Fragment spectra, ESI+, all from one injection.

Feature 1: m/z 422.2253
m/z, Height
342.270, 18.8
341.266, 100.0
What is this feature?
Ion formula probably C18H38NaO7S+. The selected precursor is its M+1 isotope peak. RT = 348 s

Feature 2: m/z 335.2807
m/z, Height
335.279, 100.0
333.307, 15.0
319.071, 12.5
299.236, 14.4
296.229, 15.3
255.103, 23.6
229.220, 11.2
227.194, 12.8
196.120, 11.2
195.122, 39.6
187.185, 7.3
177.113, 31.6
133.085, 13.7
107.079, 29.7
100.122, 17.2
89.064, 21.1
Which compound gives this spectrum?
Composition C18H39O5+; not identified further. This scan alone may not settle the call. RT = 354 s

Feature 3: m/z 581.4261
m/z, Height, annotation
581.427, 30.3, C30H61O10+ precursor
351.262, 10.1, 
331.248, 15.4, C18H35O5+
292.217, 11.8, 
291.222, 9.4, 
273.200, 21.3, 
235.174, 9.4, 
231.156, 14.1, 
216.161, 16.6, 
215.162, 40.6, 
175.135, 22.6, 
173.111, 9.4, 
161.120, 12.4, 
157.122, 100.0, C9H17O2+
123.081, 11.5, C8H11O+
117.093, 9.1, 
115.073, 10.3, 
99.080, 34.7, C6H11O+
What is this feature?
C30H61O10+; most likely C30H60O10 as [M+H]+. No structure assigned. Likely class: Organooxygen compounds. This scan alone may not settle the call. RT = 358 s.
Candidates, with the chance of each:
0.11 C=CCOCC(C)OCC(C)OCC(C)OCC(C)OCC(C)OCC(C)OCC(C)OCC(C)OCC(C)O as [M+H]+ (in silico)
0.04 C=CCOC(C)COC(C)COC(C)COC(C)COC(C)COC(C)COC(C)COC(C)COC(C)CO as [M+H]+ (in silico)
0.03 PPG (10), CC(O)COC(C)COC(C)COC(C)COC(C)COC(C)COC(C)COC(C)COC(C)COC(C)CO as [M+H-H2O]+
0.82 none of these

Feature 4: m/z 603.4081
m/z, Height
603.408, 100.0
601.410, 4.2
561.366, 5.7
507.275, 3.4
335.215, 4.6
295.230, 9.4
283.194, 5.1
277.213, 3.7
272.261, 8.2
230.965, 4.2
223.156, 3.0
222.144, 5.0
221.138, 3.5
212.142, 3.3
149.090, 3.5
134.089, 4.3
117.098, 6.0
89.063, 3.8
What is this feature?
Ion formula probably C32H59O10+. This scan alone may not settle the call. RT = 360 s

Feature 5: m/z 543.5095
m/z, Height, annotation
433.955, 6.4, 
404.234, 7.4, 
370.238, 7.2, 
368.270, 7.4, 
338.275, 6.1, 
275.134, 6.8, 
274.275, 7.2, C16H36NO2+
273.259, 29.6, 
272.259, 100.0, C16H34NO2+
262.192, 7.1, 
255.228, 18.7, 
247.977, 6.2, 
221.136, 7.6, 
190.117, 6.4, 
177.111, 17.6, 
133.083, 7.3, 
89.057, 8.4, 
87.045, 8.1, C4H7O2+
Best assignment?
Ion formula probably C32H67N2O4+. RT = 362 s

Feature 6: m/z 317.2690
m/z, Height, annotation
315.260, 12.8, 
300.262, 21.9, 
299.257, 100.0, C18H35O3+ loss of H2O
243.238, 5.8, 
226.220, 6.9, 
225.220, 59.3, C15H29O+ loss of C3H8O3
207.202, 17.5, 
201.051, 6.5, 
193.104, 5.4, 
140.151, 6.6, 
137.129, 7.1, 
125.131, 8.1, 
123.120, 5.4, 
111.116, 15.5, C8H15+
110.104, 19.1, 
109.097, 10.9, 
97.101, 26.8, C7H13+
95.087, 24.7, 
Which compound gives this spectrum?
Tentatively the lipid MG 15:0 (C18H36O4, [M+H]+). This scan alone may not settle the call. RT = 404 s

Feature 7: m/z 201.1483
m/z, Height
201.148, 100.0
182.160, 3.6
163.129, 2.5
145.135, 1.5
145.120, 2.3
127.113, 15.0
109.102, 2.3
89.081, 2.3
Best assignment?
Ion formula probably C11H21O3+. This scan alone may not settle the call. RT = 455 s

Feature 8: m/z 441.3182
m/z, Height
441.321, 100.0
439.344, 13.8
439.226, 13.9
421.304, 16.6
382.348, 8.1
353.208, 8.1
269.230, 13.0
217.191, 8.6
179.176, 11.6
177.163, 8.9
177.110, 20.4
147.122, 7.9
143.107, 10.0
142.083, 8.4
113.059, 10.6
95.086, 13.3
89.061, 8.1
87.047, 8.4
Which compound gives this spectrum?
Fragments with one fitting formula: 95.086 C7H11+, 89.061 C4H9O2+. RT = 472 s

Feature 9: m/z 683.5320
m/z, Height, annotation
683.533, 100.0, C36H75O11+ precursor
640.509, 6.7, 
459.279, 9.6, C20H43O11+
415.254, 6.7, C18H39O10+
357.331, 27.0, 
314.310, 7.7, 
313.304, 7.7, 
313.161, 6.5, 
283.264, 6.6, C18H35O2+
265.164, 8.2, C12H25O6+
221.139, 14.5, C10H21O5+
177.112, 55.5, C8H17O4+
134.087, 6.7, 
133.088, 39.2, 
117.091, 15.8, C6H13O2+
97.102, 15.8, C7H13+
89.059, 29.0, C4H9O2+
86.108, 7.6, 
What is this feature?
Tentatively CCCCCCCCCCCCCCCCOCCOCCOCCOCCOCCOCCOCCOCCOCCOCCO or a related isomer (C36H74O11, [M+H]+). RT = 472 s.
Candidates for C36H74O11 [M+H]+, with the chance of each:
0.68 CCCCCCCCCCCCCCCCOCCOCCOCCOCCOCCOCCOCCOCCOCCOCCO
0.32 none of these

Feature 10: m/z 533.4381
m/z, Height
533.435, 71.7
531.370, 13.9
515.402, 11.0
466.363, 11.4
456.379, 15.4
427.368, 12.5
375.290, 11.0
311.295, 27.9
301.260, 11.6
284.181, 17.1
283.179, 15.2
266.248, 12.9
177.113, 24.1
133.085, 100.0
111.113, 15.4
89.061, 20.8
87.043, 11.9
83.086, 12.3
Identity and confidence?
Fragments with one fitting formula: 89.061 C4H9O2+, 83.086 C6H11+. RT = 484 s

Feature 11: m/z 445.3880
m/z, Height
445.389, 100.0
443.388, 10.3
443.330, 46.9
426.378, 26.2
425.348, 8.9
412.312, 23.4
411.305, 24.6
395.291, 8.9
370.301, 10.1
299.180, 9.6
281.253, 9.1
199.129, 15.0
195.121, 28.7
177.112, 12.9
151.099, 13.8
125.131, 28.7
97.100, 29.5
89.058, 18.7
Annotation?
Ion formula probably C26H53O5+. RT = 487 s

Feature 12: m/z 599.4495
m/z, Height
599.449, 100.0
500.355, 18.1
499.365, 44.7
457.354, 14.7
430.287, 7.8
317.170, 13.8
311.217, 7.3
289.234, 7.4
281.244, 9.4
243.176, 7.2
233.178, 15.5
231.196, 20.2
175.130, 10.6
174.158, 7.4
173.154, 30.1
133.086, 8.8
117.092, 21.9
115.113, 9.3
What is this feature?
Fragments with one fitting formula: 117.092 C6H13O2+, 115.113 C7H15O+. RT = 530 s

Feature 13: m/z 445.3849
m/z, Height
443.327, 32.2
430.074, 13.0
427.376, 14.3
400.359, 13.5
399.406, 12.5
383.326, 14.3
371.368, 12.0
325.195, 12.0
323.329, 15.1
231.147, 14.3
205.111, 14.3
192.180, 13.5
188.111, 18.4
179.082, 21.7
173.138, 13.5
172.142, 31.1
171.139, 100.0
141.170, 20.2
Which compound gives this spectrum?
Mass differences fit H2O to 427.376. Fragments with one fitting formula: 173.138 C7H17N4O+, 171.139 C10H19O2+. RT = 531 s

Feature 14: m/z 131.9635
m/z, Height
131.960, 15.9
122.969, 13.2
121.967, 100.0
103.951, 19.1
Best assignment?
Likely inorganic or metal-containing ion. RT = 533 s

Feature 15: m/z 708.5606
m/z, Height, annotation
708.560, 36.3, C38H78NO10+ precursor
228.203, 8.6, 
227.201, 100.0, C14H27O2+
215.162, 4.3, 
175.131, 7.2, 
157.121, 7.9, C9H17O2+
117.089, 8.3, 
99.080, 5.9, C6H11O+
Which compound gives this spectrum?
Ion formula probably C38H78NO10+. RT = 544 s

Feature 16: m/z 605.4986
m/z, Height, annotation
603.421, 10.2, 
417.239, 4.4, 
413.269, 4.4, 
333.209, 4.9, 
329.297, 4.5, 
319.187, 5.5, 
279.185, 4.9, 
270.246, 5.5, 
255.231, 6.4, C16H31O2+
249.175, 5.1, 
233.174, 6.8, C12H25O4+
199.168, 36.9, 
192.148, 5.1, 
175.137, 12.1, 
172.143, 17.6, 
171.138, 100.0, C10H19O2+
87.047, 4.3, 
Which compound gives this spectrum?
Ion formula probably C34H69O8+. RT = 544 s

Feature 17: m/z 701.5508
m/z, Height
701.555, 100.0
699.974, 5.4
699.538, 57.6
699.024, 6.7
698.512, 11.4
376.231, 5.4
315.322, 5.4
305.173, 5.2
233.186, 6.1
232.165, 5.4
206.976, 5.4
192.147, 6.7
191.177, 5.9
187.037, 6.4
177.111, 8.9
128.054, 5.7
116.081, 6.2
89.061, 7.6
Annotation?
Fragments with one fitting formula: 116.081 C4H10N3O+, 89.061 C4H9O2+. RT = 565 s

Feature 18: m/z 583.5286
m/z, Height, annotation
547.503, 8.2, 
425.217, 8.9, 
407.311, 11.7, 
324.278, 9.4, 
283.263, 100.0, C18H35O2+
282.294, 7.5, 
265.254, 30.5, C18H33O+
247.233, 8.9, 
229.192, 7.5, 
224.236, 7.5, 
199.171, 11.7, C12H23O2+
195.176, 8.0, 
111.080, 8.2, C7H11O+
107.086, 10.7, C8H11+
102.061, 12.1, 
101.060, 8.0, C5H9O2+
95.087, 15.1, 
85.096, 8.7, 
Best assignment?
Ion formula probably C36H71O5+. RT = 569 s

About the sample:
Sample origin: Homo sapiens
MS platform: maXis
Preparation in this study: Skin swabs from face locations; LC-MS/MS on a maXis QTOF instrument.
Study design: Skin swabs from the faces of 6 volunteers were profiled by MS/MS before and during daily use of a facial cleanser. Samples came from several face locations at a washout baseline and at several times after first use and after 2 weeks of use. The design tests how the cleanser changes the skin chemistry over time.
Treatment: Colgate facial cleanser
Material: facial skin swab
Time: day 14, 88 hours after use
Project: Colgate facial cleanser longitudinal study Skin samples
